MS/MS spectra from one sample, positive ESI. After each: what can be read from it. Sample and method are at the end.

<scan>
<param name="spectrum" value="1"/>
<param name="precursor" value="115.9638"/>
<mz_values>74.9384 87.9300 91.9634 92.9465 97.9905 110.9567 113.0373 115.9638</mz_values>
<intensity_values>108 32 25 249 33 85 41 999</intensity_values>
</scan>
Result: Likely inorganic or metal-containing ion. Observed at 885 s.

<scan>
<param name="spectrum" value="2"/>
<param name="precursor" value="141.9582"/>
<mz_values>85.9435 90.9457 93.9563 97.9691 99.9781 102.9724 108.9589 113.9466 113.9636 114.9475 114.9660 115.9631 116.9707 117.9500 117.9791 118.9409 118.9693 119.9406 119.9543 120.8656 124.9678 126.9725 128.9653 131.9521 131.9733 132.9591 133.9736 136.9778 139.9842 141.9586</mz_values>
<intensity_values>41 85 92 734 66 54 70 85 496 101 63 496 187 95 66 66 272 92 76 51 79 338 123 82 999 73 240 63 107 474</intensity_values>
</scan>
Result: Likely inorganic or metal-containing ion. Observed at 884 s.

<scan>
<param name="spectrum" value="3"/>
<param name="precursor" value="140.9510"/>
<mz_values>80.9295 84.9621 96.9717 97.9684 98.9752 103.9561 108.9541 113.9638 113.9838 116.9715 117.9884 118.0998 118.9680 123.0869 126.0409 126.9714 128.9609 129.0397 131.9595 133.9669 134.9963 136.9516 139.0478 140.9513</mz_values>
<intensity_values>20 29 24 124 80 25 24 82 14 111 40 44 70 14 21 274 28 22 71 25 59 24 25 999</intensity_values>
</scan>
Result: Likely inorganic or metal-containing ion. Observed at 887 s.

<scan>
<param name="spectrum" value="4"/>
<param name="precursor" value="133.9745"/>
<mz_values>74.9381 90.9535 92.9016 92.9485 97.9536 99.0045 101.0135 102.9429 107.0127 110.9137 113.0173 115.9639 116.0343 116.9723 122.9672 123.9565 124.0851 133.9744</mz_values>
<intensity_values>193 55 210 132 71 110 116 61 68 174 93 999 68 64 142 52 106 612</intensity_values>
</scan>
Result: Likely inorganic or metal-containing ion. Observed at 885 s.

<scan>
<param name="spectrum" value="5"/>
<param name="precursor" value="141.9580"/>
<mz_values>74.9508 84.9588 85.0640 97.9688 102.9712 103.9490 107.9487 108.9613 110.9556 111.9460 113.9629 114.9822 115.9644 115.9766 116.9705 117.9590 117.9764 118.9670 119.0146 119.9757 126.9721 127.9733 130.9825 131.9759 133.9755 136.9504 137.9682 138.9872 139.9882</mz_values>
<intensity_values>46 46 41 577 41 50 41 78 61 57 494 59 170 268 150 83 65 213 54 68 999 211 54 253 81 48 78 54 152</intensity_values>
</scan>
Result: Likely inorganic or metal-containing ion. Observed at 885 s.

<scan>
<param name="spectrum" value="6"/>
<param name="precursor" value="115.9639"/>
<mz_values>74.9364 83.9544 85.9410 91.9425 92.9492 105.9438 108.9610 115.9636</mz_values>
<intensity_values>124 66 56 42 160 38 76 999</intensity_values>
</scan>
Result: Likely inorganic or metal-containing ion. Observed at 886 s.

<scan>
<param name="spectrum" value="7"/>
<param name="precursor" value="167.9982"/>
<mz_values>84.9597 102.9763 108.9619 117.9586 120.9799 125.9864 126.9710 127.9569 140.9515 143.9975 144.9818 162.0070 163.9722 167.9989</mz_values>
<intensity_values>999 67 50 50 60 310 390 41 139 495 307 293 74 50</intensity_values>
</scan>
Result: Likely inorganic or metal-containing ion. Observed at 886 s.

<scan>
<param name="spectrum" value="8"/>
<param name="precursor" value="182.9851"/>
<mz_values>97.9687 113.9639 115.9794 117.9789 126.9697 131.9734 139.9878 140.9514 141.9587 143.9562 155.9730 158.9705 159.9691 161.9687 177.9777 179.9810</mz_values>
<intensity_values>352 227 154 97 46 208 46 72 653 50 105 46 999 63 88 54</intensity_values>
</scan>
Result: Likely inorganic or metal-containing ion. Observed at 887 s.

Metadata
Source: Mus musculus
Mass spectrometer: maXis
Preparation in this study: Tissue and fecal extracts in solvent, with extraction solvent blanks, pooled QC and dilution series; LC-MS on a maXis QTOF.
Data set: CalTech murine model autism study
Tags: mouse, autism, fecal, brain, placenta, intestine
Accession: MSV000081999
